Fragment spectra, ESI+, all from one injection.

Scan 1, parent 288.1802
84.0809;73.1
93.0700;42.7 (C7H9+)
95.0855;39.8 (C7H11+)
107.0492;48.1 (C7H7O+)
133.1013;41.1
147.0441;40.8 (C9H7O2+)
167.0340;48.4
193.1227;39.0 (C12H17O2+ (C2H9NO3 lost))
233.1535;41.1
251.1641;100.0
Annotation: Best ion formula, uncertain: C14H26NO5+. Estimated probability 0.78. RT = 2.3 min

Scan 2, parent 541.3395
100.0757;100.0 (C5H10NO+)
107.0491;5.6 (C7H7O+)
112.1121;4.9 (C7H14N+)
171.1493;33.4 (C9H19N2O+)
205.1338;5.6 (C12H17N2O+)
206.1177;43.8 (C12H16NO2+)
207.1211;5.6
220.1334;4.2 (C13H18NO2+)
277.1906;10.9 (C16H25N2O2+)
541.3386;52.6 (precursor)
Annotation: Likely formula C30H44N4O5 ([M+H]+, ion C30H45N4O5+). Estimated probability 0.84. RT = 2.4 min.
Possible structures for C30H44N4O5 [M+H]+ (probability): CC(=O)NCCCNCCCCN(CCCNC(=O)CCc1ccc(O)cc1)C(=O)CCc1ccc(O)cc1 (in silico): 20%; not listed: 80%

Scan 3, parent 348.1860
123.0441;12.4 (C7H7O2+)
149.0599;100.0 (C9H9O2+)
150.0634;9.1
161.0598;5.9 (C10H9O2+)
165.0548;11.1 (C9H9O3+)
195.1017;6.4 (C11H15O3+)
223.1695;7.4 (C14H23O2+)
295.0961;12.1
313.1067;23.4
331.1172;12.8
Annotation: Best ion formula, uncertain: C16H30NO5S+. A better scan would help confirm this. Estimated probability 0.52. RT = 2.5 min

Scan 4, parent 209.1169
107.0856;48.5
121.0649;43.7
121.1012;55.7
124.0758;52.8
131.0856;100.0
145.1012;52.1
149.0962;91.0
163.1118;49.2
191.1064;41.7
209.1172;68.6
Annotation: Neutral losses: H2O to 191.1064, CH2O2 to 163.1118, C2H4O2 to 149.0962, CH2O2 + H2O to 145.1012. By mass alone: 145.1012 C11H13+, 131.0856 C10H11+, 107.0856 C8H11+. Formula: undetermined. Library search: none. RT = 2.4 min

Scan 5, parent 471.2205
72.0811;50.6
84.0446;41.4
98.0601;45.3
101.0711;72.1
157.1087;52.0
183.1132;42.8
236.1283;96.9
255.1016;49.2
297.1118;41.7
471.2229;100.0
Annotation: By mass alone: 101.0711 C4H9N2O+, 84.0446 C4H6NO+, 72.0811 C4H10N+. Formula: undetermined. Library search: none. RT = 2.5 min

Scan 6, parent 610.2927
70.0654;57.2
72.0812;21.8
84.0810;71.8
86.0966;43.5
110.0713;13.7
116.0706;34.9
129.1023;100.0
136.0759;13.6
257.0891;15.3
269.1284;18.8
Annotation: By mass alone: 116.0706 C5H10NO2+, 86.0966 C5H12N+, 84.0810 C5H10N+, 72.0812 C4H10N+, 70.0654 C4H8N+. Formula: undetermined. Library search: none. RT = 2.4 min

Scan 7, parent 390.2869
70.0655;38.2
72.0811;29.4
81.0701;23.9 (C6H9+)
84.0809;48.9
86.0966;44.5
99.0807;19.0 (C6H11O+)
116.0707;22.0
120.0810;23.4
149.0235;100.0 (C8H5O3+)
149.0601;18.5 (C9H9O2+)
Annotation: Best ion formula, uncertain: C20H40NO6+. A better scan would help confirm this. Estimated probability 0.74. RT = 2.5 min

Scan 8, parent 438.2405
70.0655;42.0 (C4H8N+)
72.0811;48.0 (C4H10N+)
84.0810;31.0 (C5H10N+)
86.0966;43.3 (C5H12N+)
201.0546;59.6 (C12H9O3+)
251.0703;31.1 (C16H11O3+)
256.0604;35.6 (C14H10NO4+)
323.0915;36.5
350.1381;54.9 (C21H20NO4+ (C4H12N2 lost))
438.2398;100.0 (precursor)
Annotation: Likely formula C25H31N3O4 ([M+H]+, ion C25H32N3O4+). A better scan would help confirm this. Estimated probability 0.90. RT = 2.4 min.
Possible structures for C25H31N3O4 [M+H]+ (probability): Lunarine, O=C1CCC23C=CC(=O)NCCCCNCCCNC(=O)C=Cc4ccc(c2c4)OC3C1: 17%; Dicoumaroyl Spermidine, O=C(C=Cc1ccc(O)cc1)NCCCCNCCCNC(=O)C=Cc1ccc(O)cc1: 13%; O=C1CCC23C=CC(=O)NCCCNCCCCNC(=O)C=Cc4ccc(c2c4)OC3C1: 3%; not listed: 67%

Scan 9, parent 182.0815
72.9375;7.6
113.9637;67.0
121.1012;13.0
131.9742;24.5
136.0757;77.4 (C8H10NO+ (CH2O2 lost))
137.0793;7.2
141.9585;12.2
159.9693;14.2
164.0707;100.0 (C9H10NO2+ (H2O lost))
165.0740;10.9
Annotation: Likely formula C9H11NO3 ([M+H]+, ion C9H12NO3+). Estimated probability 0.89. RT = 2.4 min

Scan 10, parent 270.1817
81.0700;5.8 (C6H9+)
84.0809;6.8 (C5H10N+)
105.0701;9.7 (C8H9+)
107.0491;6.2 (C7H7O+)
132.0770;9.6 (C4H10N3O2+)
182.1541;5.6 (C11H20NO+ (C2H4N2O2 lost))
224.1761;13.0 (C12H22N3O+ (CH2O2 lost))
252.1707;100.0 (C13H22N3O2+ (H2O lost))
253.1741;15.5
270.1812;33.6 (precursor)
Annotation: Likely formula C13H23N3O3 ([M+H]+, ion C13H24N3O3+). Estimated probability 0.82. RT = 2.5 min

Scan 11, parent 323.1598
84.0809;2.5
124.0757;26.9 (C7H10NO+)
136.0757;9.9 (C8H10NO+)
151.1119;2.3
164.0707;100.0 (C9H10NO2+)
165.0742;10.8
179.1064;2.3
182.0813;83.1 (C9H12NO3+)
183.0847;8.8
236.1758;3.3
Annotation: Best ion formula, uncertain: C16H23N2O5+. Estimated probability 0.51. RT = 2.3 min

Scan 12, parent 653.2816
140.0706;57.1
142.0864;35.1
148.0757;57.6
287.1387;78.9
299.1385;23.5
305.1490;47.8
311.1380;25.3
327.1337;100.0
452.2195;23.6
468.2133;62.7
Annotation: Formula candidates: C36H40F3N2O6+ (100% of fragment height). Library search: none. RT = 2.4 min

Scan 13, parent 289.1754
70.0655;44.0 (C4H8N+)
81.0701;60.3 (C6H9+)
84.0810;52.2 (C5H10N+)
85.0398;100.0 (C3H5N2O+)
86.0966;44.1 (C5H12N+)
93.0700;46.4 (C7H9+)
133.1012;53.3
149.0964;58.3 (C10H13O+)
253.1947;47.0
289.1769;76.7 (precursor)
Annotation: Best ion formula, uncertain: C13H25N2O5+. This spectrum alone may not be enough to confirm it. Estimated probability 0.69. RT = 2.4 min

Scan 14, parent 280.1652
84.0809;4.3 (C5H10N+)
121.1012;2.9
191.0815;10.1 (C10H11N2O2+ (C4H11NO lost))
217.0976;20.0 (C12H13N2O2+ (C2H9NO lost))
218.1009;2.6
227.1268;2.7
234.1244;5.1 (C12H16N3O2+ (C2H6O lost))
235.1079;100.0 (C12H15N2O3+ (C2H7N lost))
236.1110;14.3
245.1377;8.8
Annotation: Best ion formula, uncertain: C14H22N3O3+. Estimated probability 0.66. RT = 2.4 min

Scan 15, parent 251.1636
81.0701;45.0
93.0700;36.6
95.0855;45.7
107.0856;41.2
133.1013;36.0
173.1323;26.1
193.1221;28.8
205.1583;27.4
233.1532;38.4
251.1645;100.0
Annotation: Neutral losses: H2O to 233.1532, CH2O2 to 205.1583. By mass alone: 173.1323 C13H17+, 107.0856 C8H11+, 95.0855 C7H11+, 93.0700 C7H9+, 81.0701 C6H9+. Formula: undetermined. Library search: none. RT = 2.3 min

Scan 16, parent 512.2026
70.0655;13.1 (C4H8N+)
86.0966;14.5 (C5H12N+)
140.0706;35.3 (C7H10NO2+)
148.0757;33.0 (C9H10NO+)
287.1386;46.3 (C16H19N2O3+)
299.1383;29.2 (C17H19N2O3+)
327.1337;100.0 (C18H19N2O4+)
328.1368;20.2
353.1134;26.8 (C19H17N2O5+)
468.2132;18.7 (C25H30N3O6+ (CO2 lost))
Annotation: Best ion formula, uncertain: C26H30N3O8+. Estimated probability 0.75. RT = 2.3 min

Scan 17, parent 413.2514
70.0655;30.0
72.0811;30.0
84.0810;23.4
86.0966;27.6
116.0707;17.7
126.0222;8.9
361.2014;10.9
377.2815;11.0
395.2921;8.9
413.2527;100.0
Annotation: By mass alone: 116.0707 C5H10NO2+, 86.0966 C5H12N+, 84.0810 C5H10N+, 72.0811 C4H10N+, 70.0655 C4H8N+. Formula: undetermined. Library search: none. RT = 2.5 min

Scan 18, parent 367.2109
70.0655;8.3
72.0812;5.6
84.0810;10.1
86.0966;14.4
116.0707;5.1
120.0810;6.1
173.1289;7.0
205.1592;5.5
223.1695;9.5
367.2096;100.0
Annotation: Neutral losses: C6H10O5 to 205.1592. By mass alone: 120.0810 C8H10N+, 116.0707 C5H10NO2+, 86.0966 C5H12N+, 84.0810 C5H10N+, 72.0812 C4H10N+, 70.0655 C4H8N+. Formula: undetermined. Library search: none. RT = 2.4 min

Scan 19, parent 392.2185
70.0655;52.2 (C4H8N+)
72.0811;43.3 (C4H10N+)
84.0810;61.6 (C5H10N+)
86.0966;78.3 (C5H12N+)
88.0759;26.9 (C4H10NO+)
98.0966;35.7 (C6H12N+)
116.0708;22.6 (C5H10NO2+)
120.0810;35.2 (C8H10N+)
149.0235;100.0 (C8H5O3+)
199.1442;96.5 (C10H19N2O2+)
Annotation: Best ion formula, uncertain: C20H30N3O5+. Estimated probability 0.56. RT = 2.4 min

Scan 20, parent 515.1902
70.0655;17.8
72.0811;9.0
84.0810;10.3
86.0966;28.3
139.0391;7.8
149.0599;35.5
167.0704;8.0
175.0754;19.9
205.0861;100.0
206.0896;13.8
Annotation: By mass alone: 86.0966 C5H12N+, 84.0810 C5H10N+, 72.0811 C4H10N+, 70.0655 C4H8N+. Formula: undetermined. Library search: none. RT = 2.5 min

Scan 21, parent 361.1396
212.1071;29.3 (C14H14NO+)
256.0968;72.5 (C15H14NO3+)
258.1125;48.2 (C15H16NO3+)
283.1075;28.7 (C16H15N2O3+ (C2H6O3 lost))
284.0907;100.0 (C16H14NO4+ (C2H7NO2 lost))
298.1065;22.9 (C17H16NO4+ (CH5NO2 lost))
301.1179;39.6 (C16H17N2O4+ (C2H4O2 lost))
308.0912;45.5 (C18H14NO4+ (2 H2O + NH3 lost))
326.1021;82.2 (C18H16NO5+ (H2O + NH3 lost))
327.1053;19.7
Annotation: Best ion formula, uncertain: C18H21N2O6+. This spectrum alone may not be enough to confirm it. Estimated probability 0.68. RT = 2.4 min

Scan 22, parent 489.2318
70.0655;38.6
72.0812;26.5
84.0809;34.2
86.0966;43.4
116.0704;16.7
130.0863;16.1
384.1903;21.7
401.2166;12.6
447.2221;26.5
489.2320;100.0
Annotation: Neutral losses: C2H2O to 447.2221. By mass alone: 116.0704 C5H10NO2+, 86.0966 C5H12N+, 84.0809 C5H10N+, 72.0812 C4H10N+, 70.0655 C4H8N+. Formula: undetermined. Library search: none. RT = 2.5 min

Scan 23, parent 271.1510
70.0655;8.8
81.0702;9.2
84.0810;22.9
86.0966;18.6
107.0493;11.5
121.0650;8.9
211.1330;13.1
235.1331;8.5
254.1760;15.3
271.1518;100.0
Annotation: By mass alone: 81.0702 C6H9+, 70.0655 C4H8N+. Formula: undetermined. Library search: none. RT = 2.3 min

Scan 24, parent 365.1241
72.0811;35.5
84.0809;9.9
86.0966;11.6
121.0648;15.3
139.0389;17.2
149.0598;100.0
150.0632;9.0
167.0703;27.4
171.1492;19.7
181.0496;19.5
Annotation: By mass alone: 86.0966 C5H12N+, 84.0809 C5H10N+, 72.0811 C4H10N+. Formula: undetermined. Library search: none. RT = 2.3 min

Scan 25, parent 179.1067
91.0543;19.3 (C7H7+ (C4H8O2 lost))
105.0699;4.2 (C8H9+ (C3H6O2 lost))
117.0699;5.4 (C9H9+ (C2H6O2 lost))
119.0493;3.8
119.0856;100.0 (C9H11+ (C2H4O2 lost))
120.0889;10.9
133.1012;27.2
137.0961;11.9 (C9H13O+ (C2H2O lost))
161.0962;12.8 (C11H13O+ (H2O lost))
179.1068;18.3 (precursor)
Annotation: Likely formula C11H14O2 ([M+H]+, ion C11H15O2+). Estimated probability 0.79. RT = 2.3 min

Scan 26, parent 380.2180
70.0655;15.9 (C4H8N+)
72.0811;15.9 (C4H10N+)
84.0810;18.6 (C5H10N+)
86.0966;39.9 (C5H12N+)
101.0710;13.7 (C4H9N2O+)
120.0808;13.2 (C8H10N+)
166.0865;16.3 (C9H12NO2+)
187.1442;100.0 (C9H19N2O2+)
188.1478;10.0
215.1393;21.4 (C10H19N2O3+)
Annotation: Tentatively Thr-Ile-Phe, CCC(C)C(NC(=O)C(N)C(C)O)C(=O)NC(Cc1ccccc1)C(=O)O or a related isomer (C19H29N3O5, [M+H]+). Estimated probability 0.52. RT = 2.4 min.
Possible structures for C19H29N3O5 [M+H]+ (probability): Ile-Thr-Phe, CCC(C)C(N)C(=O)NC(C(=O)NC(Cc1ccccc1)C(=O)O)C(C)O: 30%; Leu-Thr-Phe, CC(C)CC(N)C(=O)NC(C(=O)NC(Cc1ccccc1)C(=O)O)C(C)O: 8%; Thr-Ile-Phe, CCC(C)C(NC(=O)C(N)C(C)O)C(=O)NC(Cc1ccccc1)C(=O)O: 3%; not listed: 59%

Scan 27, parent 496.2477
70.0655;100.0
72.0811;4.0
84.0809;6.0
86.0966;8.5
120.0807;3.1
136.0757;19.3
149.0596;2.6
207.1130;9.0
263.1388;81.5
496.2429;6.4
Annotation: By mass alone: 86.0966 C5H12N+, 84.0809 C5H10N+, 70.0655 C4H8N+. Formula: undetermined. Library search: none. RT = 2.5 min

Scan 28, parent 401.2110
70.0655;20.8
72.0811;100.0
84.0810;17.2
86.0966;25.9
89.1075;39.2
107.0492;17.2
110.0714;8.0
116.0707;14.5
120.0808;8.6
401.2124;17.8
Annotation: By mass alone: 120.0808 C8H10N+, 116.0707 C5H10NO2+, 89.1075 C4H13N2+, 86.0966 C5H12N+, 84.0810 C5H10N+, 72.0811 C4H10N+, 70.0655 C4H8N+. Formula candidates: C19H33N2O5S+ (90% of fragment height). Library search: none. RT = 2.5 min

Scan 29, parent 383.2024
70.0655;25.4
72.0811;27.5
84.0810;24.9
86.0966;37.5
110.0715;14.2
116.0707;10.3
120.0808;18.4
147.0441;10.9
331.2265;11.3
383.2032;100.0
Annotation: By mass alone: 120.0808 C8H10N+, 116.0707 C5H10NO2+, 86.0966 C5H12N+, 84.0810 C5H10N+, 72.0811 C4H10N+, 70.0655 C4H8N+. Formula candidates: C15H31N2O9+ (90% of fragment height). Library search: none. RT = 2.4 min

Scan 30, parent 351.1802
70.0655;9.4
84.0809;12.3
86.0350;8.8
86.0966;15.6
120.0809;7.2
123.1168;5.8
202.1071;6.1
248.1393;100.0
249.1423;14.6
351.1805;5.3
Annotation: By mass alone: 123.1168 C9H15+, 120.0809 C8H10N+, 86.0966 C5H12N+, 84.0809 C5H10N+, 70.0655 C4H8N+. Formula: undetermined. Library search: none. RT = 2.4 min

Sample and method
Species: Mus musculus
MS platform: Q Exactive
Study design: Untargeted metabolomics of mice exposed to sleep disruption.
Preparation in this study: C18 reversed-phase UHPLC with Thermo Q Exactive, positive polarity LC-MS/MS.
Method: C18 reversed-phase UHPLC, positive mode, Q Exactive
Treatment: sleep disruption (group not specified)
Strain: C57BL/6N
Data set: ONR MouseStudy
Tags: Sleep disruption
